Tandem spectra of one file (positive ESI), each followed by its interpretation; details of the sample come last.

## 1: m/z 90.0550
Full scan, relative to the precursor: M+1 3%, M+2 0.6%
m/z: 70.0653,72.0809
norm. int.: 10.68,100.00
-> Composition C3H8NO2+; not identified further. Some main peaks are unassigned, so the spectrum may be mixed. Observed at 19.5 min. Energy setting: 53.

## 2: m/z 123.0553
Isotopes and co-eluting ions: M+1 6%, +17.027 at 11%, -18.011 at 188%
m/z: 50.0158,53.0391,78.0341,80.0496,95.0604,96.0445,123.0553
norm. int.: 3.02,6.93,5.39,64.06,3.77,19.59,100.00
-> [M+H]+ of C6H6N2O; best candidate, uncertain: Nicotinamide, NC(=O)c1cccnc1. Likely class: Pyridines and derivatives. Observed at 19.5 min. Energy setting: 53.
Candidates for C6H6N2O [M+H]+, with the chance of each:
- Nicotinamide, NC(=O)c1cccnc1 (0.63)
- something else (0.37)
Peak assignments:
- 123.0553 C6H7N2O+ (precursor)
- 96.0445 C5H6NO+
- 95.0604 C5H7N2+
- 80.0496 C5H6N+
- 78.0341 C5H4N+
- 53.0391 C4H5+

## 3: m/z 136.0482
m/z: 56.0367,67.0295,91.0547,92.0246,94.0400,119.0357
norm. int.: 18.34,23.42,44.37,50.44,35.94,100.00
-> Composition C4H7N3NaO+; not identified further. Another ion of the same compound would help confirm this. The spectrum may be mixed. Observed at 19.3 min. Energy setting: 53.

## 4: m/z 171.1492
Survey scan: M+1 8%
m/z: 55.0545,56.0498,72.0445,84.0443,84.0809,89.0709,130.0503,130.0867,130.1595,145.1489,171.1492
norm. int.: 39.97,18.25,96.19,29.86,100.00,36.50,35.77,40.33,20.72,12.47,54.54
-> Ion C9H19N2O+, likely [M+H]+ of C9H18N2O; structure open. Observed at 19.2 min. Energy setting: 53.
Candidates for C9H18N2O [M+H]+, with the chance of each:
- 3-Cyclohexyl-1,1-dimethylurea, CN(C)C(=O)NC1CCCCC1 (0.17)
- something else (0.83)
Peak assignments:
- 171.1492 C9H19N2O+ (precursor)
- 89.0709 C3H9N2O+
- 84.0809 C5H10N+
- 84.0443 C4H6NO+
- 72.0445 C3H6NO+
- 56.0498 C3H6N+
- 55.0545 C4H7+

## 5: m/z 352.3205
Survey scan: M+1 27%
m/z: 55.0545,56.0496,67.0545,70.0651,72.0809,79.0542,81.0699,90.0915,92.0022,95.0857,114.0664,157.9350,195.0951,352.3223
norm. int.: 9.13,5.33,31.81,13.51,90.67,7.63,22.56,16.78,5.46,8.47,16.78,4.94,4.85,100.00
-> Tentatively 2-(dimethylamino)ethyl (9Z,12Z)-octadeca-9,12-dienoate, CCCCCC=CCC=CCCCCCCCC(=O)OCCN(C)C or a related isomer (C22H41NO2, [M+H]+). Likely class: Fatty Acyls. Observed at 19.3 min. Energy setting: 53.
Candidates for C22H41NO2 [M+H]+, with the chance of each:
- 2-(dimethylamino)ethyl (9Z,12Z)-octadeca-9,12-dienoate, CCCCCC=CCC=CCCCCCCCC(=O)OCCN(C)C (0.56)
- N-(1-hydroxybutan-2-yl)octadeca-9,12-dienamide, CCCCCC=CCC=CCCCCCCCC(=O)NC(CC)CO (0.05)
- something else (0.39)
Peak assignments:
- 352.3223 C22H42NO2+ (precursor)
- 95.0857 C7H11+
- 90.0915 C4H12NO+
- 81.0699 C6H9+
- 79.0542 C6H7+
- 72.0809 C4H10N+
- 70.0651 C4H8N+
- 67.0545 C5H7+
- 56.0496 C3H6N+
- 55.0545 C4H7+

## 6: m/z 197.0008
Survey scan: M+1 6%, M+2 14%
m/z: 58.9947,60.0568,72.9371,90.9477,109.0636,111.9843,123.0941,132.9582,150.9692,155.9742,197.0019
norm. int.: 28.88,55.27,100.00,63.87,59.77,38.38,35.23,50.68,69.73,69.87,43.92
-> Likely inorganic or metal-containing ion. Observed at 19.4 min. Energy setting: 53.

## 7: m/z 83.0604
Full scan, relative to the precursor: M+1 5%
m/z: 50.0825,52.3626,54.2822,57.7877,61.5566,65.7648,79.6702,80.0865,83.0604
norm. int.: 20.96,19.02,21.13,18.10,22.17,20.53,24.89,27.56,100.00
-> Composition C4H7N2+; not identified further. A better scan would help confirm this. Some main peaks are unassigned, so the spectrum may be mixed. Observed at 19.3 min. Energy setting: 53.

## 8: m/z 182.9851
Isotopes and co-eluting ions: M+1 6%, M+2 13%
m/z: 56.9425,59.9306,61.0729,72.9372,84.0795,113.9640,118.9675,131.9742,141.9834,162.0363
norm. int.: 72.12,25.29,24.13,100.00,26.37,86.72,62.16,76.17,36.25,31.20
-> Likely inorganic or metal-containing ion. Observed at 19.4 min. Energy setting: 53.

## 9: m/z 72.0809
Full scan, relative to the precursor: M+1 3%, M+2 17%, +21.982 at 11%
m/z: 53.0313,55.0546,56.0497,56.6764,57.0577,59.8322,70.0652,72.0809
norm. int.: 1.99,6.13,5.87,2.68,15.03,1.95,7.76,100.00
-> Composition C4H10N+; not identified further. Observed at 19.4 min. Energy setting: 53.
Peak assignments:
- 72.0809 C4H10N+ (precursor)
- 56.0497 C3H6N+
- 55.0546 C4H7+

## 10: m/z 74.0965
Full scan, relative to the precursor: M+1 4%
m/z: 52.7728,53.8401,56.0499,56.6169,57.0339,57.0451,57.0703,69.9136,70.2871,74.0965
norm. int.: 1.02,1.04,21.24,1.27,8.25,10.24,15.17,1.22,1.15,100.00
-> Composition C4H12N+; not identified further. Observed at 19.4 min. Energy setting: 53.

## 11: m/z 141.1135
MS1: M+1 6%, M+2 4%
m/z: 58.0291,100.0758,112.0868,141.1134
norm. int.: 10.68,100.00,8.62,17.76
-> Composition C6H13N4+; not identified further. Observed at 19.2 min. Energy setting: 53.

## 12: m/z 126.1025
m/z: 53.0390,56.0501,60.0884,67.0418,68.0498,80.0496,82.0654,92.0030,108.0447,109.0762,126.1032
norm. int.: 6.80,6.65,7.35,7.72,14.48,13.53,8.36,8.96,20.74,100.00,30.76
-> Likely 1-Methylhistamine, Cn1cnc(CCN)c1 (C6H11N3, [M+H]+). Likely class: Organonitrogen compounds. The spectrum may be mixed. Observed at 19.4 min. Energy setting: 53.
Candidates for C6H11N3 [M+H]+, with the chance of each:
- 1-Methylhistamine, Cn1cnc(CCN)c1 (0.75)
- 2-(2-methyl-1H-imidazol-5-yl)ethanamine, Cc1ncc(CCN)[nH]1 (0.16)
- something else (0.09)
Peak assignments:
- 126.1032 C6H12N3+ (precursor)
- 109.0762 C6H9N2+
- 82.0654 C5H8N+
- 80.0496 C5H6N+
- 68.0498 C4H6N+
- 56.0501 C3H6N+
- 53.0390 C4H5+

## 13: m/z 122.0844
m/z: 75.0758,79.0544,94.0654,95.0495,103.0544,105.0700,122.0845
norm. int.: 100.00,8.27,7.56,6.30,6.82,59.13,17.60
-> Small ions: 94.0654 C6H8N+, 79.0544 C6H7+. The spectrum may be mixed. Observed at 19.4 min. Energy setting: 53.

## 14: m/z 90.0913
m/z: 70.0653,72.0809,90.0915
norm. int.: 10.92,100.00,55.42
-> Likely Dimethylethanolamine, CN(C)CCO (C4H11NO, [M+H]+). Likely class: Organonitrogen compounds. The spectrum may be mixed. Observed at 19.2 min. Energy setting: 53.
Candidates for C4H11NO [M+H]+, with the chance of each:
- Dimethylethanolamine, CN(C)CCO (0.77)
- something else (0.23)
Peak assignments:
- 90.0915 C4H12NO+ (precursor)
- 72.0809 C4H10N+

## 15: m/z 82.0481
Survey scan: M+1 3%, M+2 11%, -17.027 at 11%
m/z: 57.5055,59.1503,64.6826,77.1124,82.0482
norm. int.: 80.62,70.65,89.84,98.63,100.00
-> Tentative composition C4H5N2+. What was isolated is the M+1 isotope of that ion. Observed at 19.4 min. Energy setting: 53.

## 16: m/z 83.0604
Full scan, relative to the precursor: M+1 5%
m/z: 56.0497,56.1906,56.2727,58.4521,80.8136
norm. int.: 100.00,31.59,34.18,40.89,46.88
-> Composition C4H7N2+; not identified further. A better scan would help confirm this. Some main peaks are unassigned, so the spectrum may be mixed. Observed at 19.3 min. Energy setting: 53.

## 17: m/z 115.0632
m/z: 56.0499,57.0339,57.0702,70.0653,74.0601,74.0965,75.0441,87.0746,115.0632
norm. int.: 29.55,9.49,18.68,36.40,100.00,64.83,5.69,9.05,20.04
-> Small ions: 75.0441 C3H7O2+, 74.0601 C3H8NO+, 70.0653 C4H8N+, 57.0702 C4H9+, 57.0339 C3H5O+, 56.0499 C3H6N+. Often a marker: 70.0653 (proline immonium); isomers are possible. The spectrum may be mixed. Observed at 19.2 min. Energy setting: 53.

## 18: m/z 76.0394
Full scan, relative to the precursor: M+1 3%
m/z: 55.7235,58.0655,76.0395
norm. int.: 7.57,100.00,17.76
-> Composition C2H6NO2+; not identified further. A better scan would help confirm this. Some main peaks are unassigned, so the spectrum may be mixed. Observed at 19.3 min. Energy setting: 53.

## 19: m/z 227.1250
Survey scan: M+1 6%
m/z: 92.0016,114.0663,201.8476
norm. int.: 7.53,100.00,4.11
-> Composition C8H15N6O2+; not identified further. A better scan would help confirm this. Observed at 19.3 min. Energy setting: 53.
Peak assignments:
- 114.0663 C4H8N3O+

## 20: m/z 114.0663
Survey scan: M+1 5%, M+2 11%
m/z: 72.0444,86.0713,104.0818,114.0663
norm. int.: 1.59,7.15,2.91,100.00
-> Likely Creatinine, CN1CC(=O)NC1=N (C4H7N3O, [M+H]+). Observed at 19.4 min. Energy setting: 53.
Candidates, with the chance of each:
- Creatinine, CN1CC(=O)NC1=N as [M+H]+ (0.71)
- Creatine, CN(CC(=O)O)C(=N)N as [M+H-H2O]+ (0.05)
- something else (0.24)
Peak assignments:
- 114.0663 C4H8N3O+ (precursor)
- 86.0713 C3H8N3+
- 72.0444 C3H6NO+

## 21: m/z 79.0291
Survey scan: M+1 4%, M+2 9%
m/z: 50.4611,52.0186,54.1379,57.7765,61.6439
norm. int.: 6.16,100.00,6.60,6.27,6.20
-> Ion C4H3N2+, likely [M+H]+ of C4H2N2; structure open. A better scan would help confirm this. Observed at 19.2 min. Energy setting: 53.
Candidates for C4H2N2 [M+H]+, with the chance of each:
- fumaronitrile, N#CC=CC#N (0.33)
- something else (0.67)
Peak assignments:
- 52.0186 C3H2N+

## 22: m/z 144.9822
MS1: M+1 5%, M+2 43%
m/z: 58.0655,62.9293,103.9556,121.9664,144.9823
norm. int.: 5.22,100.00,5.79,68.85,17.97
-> Likely inorganic or metal-containing ion. Observed at 19.3 min. Energy setting: 53.

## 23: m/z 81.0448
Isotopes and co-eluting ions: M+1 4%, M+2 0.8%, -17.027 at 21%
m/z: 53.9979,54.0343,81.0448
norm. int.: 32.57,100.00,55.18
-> Ion C4H5N2+, likely [M+H]+ of C4H4N2; structure open. Observed at 19.3 min. Energy setting: 53.
Candidates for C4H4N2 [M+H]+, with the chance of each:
- Pyrimidine, c1cncnc1 (0.37)
- Pyrazine, c1cnccn1 (0.11)
- Pyridazine, c1ccnnc1 (0.05)
- something else (0.47)
Peak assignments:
- 81.0448 C4H5N2+ (precursor)
- 54.0343 C3H4N+

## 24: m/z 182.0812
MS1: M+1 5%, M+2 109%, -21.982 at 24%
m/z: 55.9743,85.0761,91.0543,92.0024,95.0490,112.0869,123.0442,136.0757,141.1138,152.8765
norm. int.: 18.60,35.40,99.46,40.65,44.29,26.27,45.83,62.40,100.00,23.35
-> Tentative composition C9H12NO3+. This spectrum alone may not be enough to confirm it. Observed at 19.4 min. Energy setting: 53.
Peak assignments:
- 136.0757 C8H10NO+
- 123.0442 C7H7O2+
- 95.0490 C6H7O+
- 91.0543 C7H7+

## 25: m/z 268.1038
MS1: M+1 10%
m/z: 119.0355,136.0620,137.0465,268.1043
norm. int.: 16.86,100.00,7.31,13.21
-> Likely Adenosine, Nc1ncnc2c1ncn2C1OC(CO)C(O)C1O (C10H13N5O4, [M+H]+). Likely class: Purine nucleosides. Observed at 19.4 min. Energy setting: 53.
Candidates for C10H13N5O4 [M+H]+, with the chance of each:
- Adenosine, Nc1ncnc2c1ncn2C1OC(CO)C(O)C1O (0.84)
- something else (0.16)
Peak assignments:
- 268.1043 C10H14N5O4+ (precursor)
- 137.0465 C5H5N4O+
- 136.0620 C5H6N5+ protonated adenine
- 119.0355 C5H3N4+

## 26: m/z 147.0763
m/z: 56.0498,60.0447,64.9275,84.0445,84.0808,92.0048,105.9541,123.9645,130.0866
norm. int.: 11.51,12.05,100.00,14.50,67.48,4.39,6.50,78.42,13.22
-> Composition C5H11N2O3+; not identified further. Some main peaks are unassigned, so the spectrum may be mixed. The spectrum may be mixed. Observed at 19.1 min. Energy setting: 53.

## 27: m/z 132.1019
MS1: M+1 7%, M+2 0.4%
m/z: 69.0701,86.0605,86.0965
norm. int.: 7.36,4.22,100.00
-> Tentatively Isoleucine, CCC(C)C(N)C(=O)O or a related isomer (C6H13NO2, [M+H]+). Likely class: Carboxylic acids and derivatives. Observed at 19.4 min. Energy setting: 53.
Candidates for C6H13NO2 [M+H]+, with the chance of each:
- Isoleucine, CCC(C)C(N)C(=O)O (0.35)
- Leucine, CC(C)CC(N)C(=O)O (0.09)
- Norleucine, CCCCC(N)C(=O)O (0.03)
- something else (0.53)
Peak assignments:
- 86.0965 C5H12N+
- 86.0605 C4H8NO+
- 69.0701 C5H9+

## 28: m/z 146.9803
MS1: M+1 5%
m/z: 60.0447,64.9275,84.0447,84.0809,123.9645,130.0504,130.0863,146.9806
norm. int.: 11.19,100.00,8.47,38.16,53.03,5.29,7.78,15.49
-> Likely inorganic or metal-containing ion. Observed at 19.2 min. Energy setting: 53.

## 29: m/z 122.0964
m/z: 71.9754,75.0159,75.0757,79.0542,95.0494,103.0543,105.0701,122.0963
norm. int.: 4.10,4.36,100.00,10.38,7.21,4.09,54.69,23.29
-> Composition C8H12N+; not identified further. The spectrum may be mixed. Observed at 19.2 min. Energy setting: 53.

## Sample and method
Sample origin: Mus musculus
MS platform: Thermo Q Exactive Orbitrap
Run details: time: 4 h after injection; dose: 3 µg per mouse; treatment: intracerebroventricular leptin; material: duodenum intestinal content; sample source: Intestinal content; chromatography: HILIC; Merck SeQuant ZIC-HILIC (150 x 2.1 mm, 5 µm)
Study: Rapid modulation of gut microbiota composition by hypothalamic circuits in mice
